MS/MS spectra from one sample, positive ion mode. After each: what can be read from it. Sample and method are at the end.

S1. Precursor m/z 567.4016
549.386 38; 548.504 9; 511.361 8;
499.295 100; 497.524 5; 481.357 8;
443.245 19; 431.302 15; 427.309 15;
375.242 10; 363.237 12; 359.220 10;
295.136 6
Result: Best ion formula, uncertain: C36H55O5+. This scan alone may not settle the call. Some main peaks are unassigned, so the spectrum may be mixed. Retention 12.5 min.

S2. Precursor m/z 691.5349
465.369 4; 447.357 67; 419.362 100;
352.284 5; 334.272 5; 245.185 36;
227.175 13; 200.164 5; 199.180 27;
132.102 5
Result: Best ion formula, uncertain: C39H71N4O6+. Estimated probability 0.54. Retention 12.5 min.
Fragment ions: m/z 132.102 C6H14NO2+ | m/z 199.180 C11H23N2O+ | m/z 200.164 C11H22NO2+ | m/z 227.175 C12H23N2O2+ | m/z 245.185 C12H25N2O3+ | m/z 334.272 C21H36NO2+ | m/z 352.284 C21H38NO3+ | m/z 419.362 C26H47N2O2+ | m/z 447.357 C27H47N2O3+ | m/z 465.369 C27H49N2O4+

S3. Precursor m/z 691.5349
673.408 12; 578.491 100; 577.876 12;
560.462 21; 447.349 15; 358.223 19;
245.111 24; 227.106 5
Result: Reads as inorganic or metal-containing ion. This scan alone may not settle the call. Estimated probability 0.78. Retention 12.5 min.

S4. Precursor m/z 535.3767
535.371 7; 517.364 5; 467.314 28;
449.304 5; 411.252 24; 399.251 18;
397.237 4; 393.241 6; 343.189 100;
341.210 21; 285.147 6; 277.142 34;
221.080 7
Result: Best ion formula, uncertain: C35H51O4+. Likely class: Prenol lipids. Estimated probability 0.76. Retention 12.5 min.
Fragment ions: m/z 221.080 C12H13O4+ | m/z 277.142 C16H21O4+ | m/z 285.147 C18H21O3+ | m/z 341.210 C22H29O3+ | m/z 343.189 C21H27O4+ | m/z 393.241 C26H33O3+ | m/z 397.237 C25H33O4+ | m/z 399.251 C25H35O4+ | m/z 411.252 C26H35O4+ | m/z 449.304 C30H41O3+ (C5H10O lost) | m/z 467.314 C30H43O4+ (C5H8 lost) | m/z 517.364 C35H49O3+ (H2O lost) | m/z 535.371 C35H51O4+ precursor

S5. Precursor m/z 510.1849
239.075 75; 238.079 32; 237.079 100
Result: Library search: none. Tentative formulas, best first: C26H28N3O8+, score 0.17. Retention 12.5 min.

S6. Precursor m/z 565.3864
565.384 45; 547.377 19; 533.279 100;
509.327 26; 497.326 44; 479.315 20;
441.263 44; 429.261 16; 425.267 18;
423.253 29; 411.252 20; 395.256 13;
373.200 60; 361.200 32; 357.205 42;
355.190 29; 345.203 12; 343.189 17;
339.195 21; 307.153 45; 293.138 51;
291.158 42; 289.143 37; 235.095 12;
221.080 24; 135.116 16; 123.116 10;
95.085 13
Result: Likely formula C36H52O5 ([M+H]+, ion C36H53O5+). Likely class: Prenol lipids. Estimated probability 0.77. Retention 12.5 min.
Structure candidates for C36H52O5 [M+H]+, most likely first: CCC(C)C(=O)C12C(=O)C3=C(OC(C)(C)C4OC34)C(CC=C(C)C)(CC(CC=C(C)C)C1(C)CCC=C(C)C)C2=O (in silico): 0.10 | CCC(C)C(=O)C12C(=O)C3(CC=C(C)CCC=C(C)C)CC(C(C4OC4(C)C)C(CC=C(C)C)(C3=O)C1=O)C2(C)C: 0.04 | not listed: 0.86
Fragment ions: m/z 95.085 C7H11+ | m/z 123.116 C9H15+ | m/z 135.116 C10H15+ | m/z 221.080 C12H13O4+ | m/z 235.095 C13H15O4+ | m/z 289.143 C17H21O4+ | m/z 291.158 C17H23O4+ | m/z 293.138 C16H21O5+ | m/z 307.153 C17H23O5+ | m/z 339.195 C22H27O3+ | m/z 343.189 C21H27O4+ | m/z 345.203 C21H29O4+ | m/z 355.190 C22H27O4+ | m/z 357.205 C22H29O4+ | m/z 361.200 C21H29O5+ | m/z 373.200 C22H29O5+ | m/z 395.256 C26H35O3+ | m/z 411.252 C26H35O4+ | m/z 423.253 C27H35O4+ | m/z 425.267 C27H37O4+ | m/z 429.261 C26H37O5+ | m/z 441.263 C27H37O5+ | m/z 479.315 C31H43O4+ (C5H10O lost) | m/z 497.326 C31H45O5+ (C5H8 lost) | m/z 509.327 C32H45O5+ (C4H8 lost) | m/z 547.377 C36H51O4+ (H2O lost) | m/z 565.384 C36H53O5+ precursor

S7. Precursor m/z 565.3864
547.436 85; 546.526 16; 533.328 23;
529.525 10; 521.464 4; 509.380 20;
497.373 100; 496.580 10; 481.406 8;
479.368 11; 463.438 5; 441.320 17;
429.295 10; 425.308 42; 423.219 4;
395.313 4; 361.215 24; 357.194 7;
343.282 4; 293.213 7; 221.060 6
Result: Best ion formula, uncertain: C36H53O5+. This scan alone may not settle the call. Retention 12.5 min.

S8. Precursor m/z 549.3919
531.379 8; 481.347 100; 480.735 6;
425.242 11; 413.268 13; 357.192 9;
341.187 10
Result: Best ion formula, uncertain: C36H53O4+. This scan alone may not settle the call. Estimated probability 0.78. Retention 12.5 min.
Fragment ions: m/z 413.268 C26H37O4+ | m/z 481.347 C35H45O+ (CH8O3 lost) | m/z 531.379 C36H51O3+ (H2O lost)

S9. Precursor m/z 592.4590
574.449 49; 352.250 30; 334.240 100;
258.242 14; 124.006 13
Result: [M+H]+ of C32H65NO6S; a weak lead is CC(C)CCCCCCCCCCCC(O)C(CS(=O)(=O)O)NC(=O)C(O)CCCCCCCCCCC(C)C or something close to it. Likely class: Fatty Acyls. Estimated probability 0.52. Retention 12.6 min.
Structure candidates for C32H65NO6S [M+H]+, most likely first: CC(C)CCCCCCCCCCCC(O)C(CS(=O)(=O)O)NC(=O)C(O)CCCCCCCCCCC(C)C: 0.40 | CCCCCCCCCCCCCCC(O)C(CS(=O)(=O)O)NC(=O)C(O)CCCCCCCCCCCCC: 0.10 | not listed: 0.50
Fragment ions: m/z 124.006 C2H6NO3S+ | m/z 258.242 C15H32NO2+ | m/z 334.240 C17H36NO3S+ | m/z 352.250 C17H38NO4S+ | m/z 574.449 C32H64NO5S+ (H2O lost)

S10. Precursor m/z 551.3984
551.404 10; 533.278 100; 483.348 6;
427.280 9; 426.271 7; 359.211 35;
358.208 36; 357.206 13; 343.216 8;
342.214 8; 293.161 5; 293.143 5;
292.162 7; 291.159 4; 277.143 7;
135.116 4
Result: Best ion formula, uncertain: C36H53O4+. The selected precursor is its M+2 isotope peak. Retention 12.6 min.

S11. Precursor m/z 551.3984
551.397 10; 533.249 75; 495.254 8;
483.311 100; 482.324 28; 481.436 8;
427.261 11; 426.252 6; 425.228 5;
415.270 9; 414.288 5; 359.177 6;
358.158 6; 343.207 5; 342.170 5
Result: Best ion formula, uncertain: C36H53O4+. The selected precursor is its M+2 isotope peak. Retention 12.6 min.

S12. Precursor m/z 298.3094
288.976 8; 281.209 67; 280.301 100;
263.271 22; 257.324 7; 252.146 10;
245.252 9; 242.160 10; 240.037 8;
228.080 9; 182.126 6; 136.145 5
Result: Best ion formula, uncertain: C19H40NO+. Retention 12.6 min.

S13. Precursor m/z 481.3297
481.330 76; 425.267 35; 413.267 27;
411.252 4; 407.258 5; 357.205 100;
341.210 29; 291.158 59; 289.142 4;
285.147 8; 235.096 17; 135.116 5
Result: Best ion formula, uncertain: C31H45O4+. Estimated probability 0.88. Retention 12.6 min.
Fragment ions: m/z 135.116 C10H15+ | m/z 235.096 C13H15O4+ | m/z 285.147 C18H21O3+ | m/z 289.142 C17H21O4+ | m/z 291.158 C17H23O4+ | m/z 341.210 C22H29O3+ | m/z 357.205 C22H29O4+ | m/z 407.258 C27H35O3+ (C4H10O lost) | m/z 411.252 C26H35O4+ (C5H10 lost) | m/z 413.267 C26H37O4+ (C5H8 lost) | m/z 425.267 C27H37O4+ (C4H8 lost) | m/z 481.330 C31H45O4+ precursor

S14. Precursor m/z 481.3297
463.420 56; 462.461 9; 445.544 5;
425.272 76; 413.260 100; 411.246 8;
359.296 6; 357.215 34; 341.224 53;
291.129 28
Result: Best ion formula, uncertain: C31H45O4+. This scan alone may not settle the call. Some main peaks are unassigned, so the spectrum may be mixed. Retention 12.6 min.

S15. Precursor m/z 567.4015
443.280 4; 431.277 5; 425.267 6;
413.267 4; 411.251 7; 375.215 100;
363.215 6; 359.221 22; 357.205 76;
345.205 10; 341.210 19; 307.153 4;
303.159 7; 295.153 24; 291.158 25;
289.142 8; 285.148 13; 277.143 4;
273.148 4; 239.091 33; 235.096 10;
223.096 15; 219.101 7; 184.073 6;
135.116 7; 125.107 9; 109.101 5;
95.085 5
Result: Likely formula C36H54O5 ([M+H]+, ion C36H55O5+). Likely class: Prenol lipids. Estimated probability 0.90. Retention 12.6 min.
Structure candidates for C36H54O5 [M+H]+, most likely first: CCC(C)C(=O)C12C(=O)C3(CC=C(C)CCC=C(C)C)CC(CC(C(C)(C)O)C(CC=C(C)C)(C3=O)C1=O)C2(C)C: 0.06 | CCC(C)C(=O)C1C(=O)C2(CC=C(C)C)OC(=O)C(CC=C(C)CCC=C(C)C)(CC(CC=C(C)C)C1(C)C)C2=O: 0.04 | not listed: 0.90
Fragment ions: m/z 95.085 C7H11+ | m/z 109.101 C8H13+ | m/z 135.116 C10H15+ | m/z 219.101 C13H15O3+ | m/z 223.096 C12H15O4+ | m/z 235.096 C13H15O4+ | m/z 239.091 C12H15O5+ | m/z 273.148 C17H21O3+ | m/z 277.143 C16H21O4+ | m/z 285.148 C18H21O3+ | m/z 289.142 C17H21O4+ | m/z 291.158 C17H23O4+ | m/z 295.153 C16H23O5+ | m/z 303.159 C18H23O4+ | m/z 307.153 C17H23O5+ | m/z 341.210 C22H29O3+ | m/z 345.205 C21H29O4+ | m/z 357.205 C22H29O4+ | m/z 359.221 C22H31O4+ | m/z 363.215 C21H31O5+ | m/z 375.215 C22H31O5+ | m/z 411.251 C26H35O4+ | m/z 413.267 C26H37O4+ | m/z 425.267 C27H37O4+ | m/z 431.277 C26H39O5+ | m/z 443.280 C27H39O5+

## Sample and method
Source given for the study: soil microbial community
Mass spectrometer: LTQ Orbitrap Velos Pro
Treatment: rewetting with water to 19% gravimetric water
Material: arid grassland soil
Time: 10 min after wet-up
Method: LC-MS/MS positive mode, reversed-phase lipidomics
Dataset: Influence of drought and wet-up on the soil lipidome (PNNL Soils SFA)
Keywords: soil lipidomics, drought, wet-up
